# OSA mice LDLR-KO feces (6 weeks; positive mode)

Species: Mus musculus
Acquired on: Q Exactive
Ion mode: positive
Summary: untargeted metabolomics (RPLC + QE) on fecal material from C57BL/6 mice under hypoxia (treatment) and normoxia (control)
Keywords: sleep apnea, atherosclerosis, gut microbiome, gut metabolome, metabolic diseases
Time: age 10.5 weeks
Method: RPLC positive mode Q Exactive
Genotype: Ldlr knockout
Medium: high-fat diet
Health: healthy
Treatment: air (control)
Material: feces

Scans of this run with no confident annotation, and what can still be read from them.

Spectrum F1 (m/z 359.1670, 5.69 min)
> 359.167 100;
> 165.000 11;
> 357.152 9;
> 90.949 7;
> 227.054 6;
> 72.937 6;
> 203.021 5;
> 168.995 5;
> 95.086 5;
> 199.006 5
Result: Reads as iron adduct ion (FeC17H34NOCl+). This scan alone may not settle the call. Estimated probability 0.77.

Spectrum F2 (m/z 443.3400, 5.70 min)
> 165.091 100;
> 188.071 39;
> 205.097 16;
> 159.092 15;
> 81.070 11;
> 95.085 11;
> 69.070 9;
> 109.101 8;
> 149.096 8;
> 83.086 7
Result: Fragments with one fitting formula: 159.092 C10H11N2+, 109.101 C8H13+, 95.085 C7H11+, 83.086 C6H11+, 81.070 C6H9+, 69.070 C5H9+.

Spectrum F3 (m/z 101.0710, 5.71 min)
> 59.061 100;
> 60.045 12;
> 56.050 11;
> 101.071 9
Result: Ion C4H9N2O+, likely [M+H]+ of C4H8N2O; structure open. Estimated probability 0.81.
Annotated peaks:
- 56.050 C3H6N+ (loss of CH3NO)
- 59.061 C2H7N2+ (loss of C2H2O)
- 60.045 C2H6NO+ (loss of C2H3N)
- 101.071 C4H9N2O+ (precursor)
